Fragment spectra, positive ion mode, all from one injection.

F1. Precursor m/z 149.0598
103.055;1.000 [C8H7+ (loss of CH2O2)]
104.060;0.204
132.082;0.126
78.039;0.125
79.054;0.101 [C6H7+ (loss of C3H2O2)]
84.085;0.094
77.040;0.086
93.071;0.079
133.090;0.074
105.069;0.072 [C8H9+ (loss of CO2)]
80.090;0.068
121.056;0.063
134.093;0.052
109.060;0.051
117.057;0.049
106.062;0.048
ID: Ion C9H9O2+, likely [M+H]+ of C9H8O2; structure open. Confidence 0.85. Observed at 29 s.

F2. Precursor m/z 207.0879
137.046;1.000 [C5H5N4O+ (loss of C4H6O)]
110.034;0.147 [C4H4N3O+ (loss of C5H7NO)]
119.033;0.116
146.084;0.081
149.107;0.061
110.062;0.054
138.045;0.051
161.104;0.048
163.123;0.045
131.059;0.044 [C8H7N2+ (loss of CH4N2O2)]
128.049;0.043
140.084;0.040
138.028;0.037
164.985;0.035
146.062;0.035
135.069;0.033
111.037;0.032
191.061;0.032
120.115;0.029
122.094;0.029
165.126;0.027
121.043;0.026
89.938;0.026
182.046;0.026
207.088;0.026 [precursor]
162.105;0.025
192.109;0.025
ID: Tentative composition C9H11N4O2+. Another ion of the same compound would help confirm this. Confidence 0.64. Observed at 39 s.

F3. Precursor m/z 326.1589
146.096;1.000 [C10H12N+]
192.102;0.422 [C11H14NO2+]
120.081;0.180 [C8H10N+]
147.097;0.120
186.125;0.111
193.106;0.088
91.053;0.079
204.067;0.074
105.069;0.074 [C8H9+]
169.097;0.072
84.082;0.064
129.068;0.061
141.101;0.060
144.080;0.059 [C10H10N+]
103.053;0.058 [C8H7+]
118.065;0.057 [C8H8N+]
145.067;0.053
132.080;0.052 [C9H10N+]
98.092;0.050
296.156;0.050
169.034;0.049
110.072;0.046
161.067;0.045
131.014;0.044
166.062;0.044
127.086;0.043
273.134;0.042
281.185;0.041
136.078;0.040
158.067;0.039
131.050;0.038
168.068;0.037
269.202;0.037
170.028;0.035
119.036;0.033
124.094;0.033
ID: Ion C16H24NO6+, likely [M+H]+ of C16H23NO6; structure open. Confidence 0.74. Observed at 45 s.

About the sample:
Source: Mus musculus
MS platform: impact
Run details: health: healthy; material: caecum tissue; extract: methanol-water (1:1); method: C18 RP-UHPLC, Bruker Maxis Impact, positive ESI
Project: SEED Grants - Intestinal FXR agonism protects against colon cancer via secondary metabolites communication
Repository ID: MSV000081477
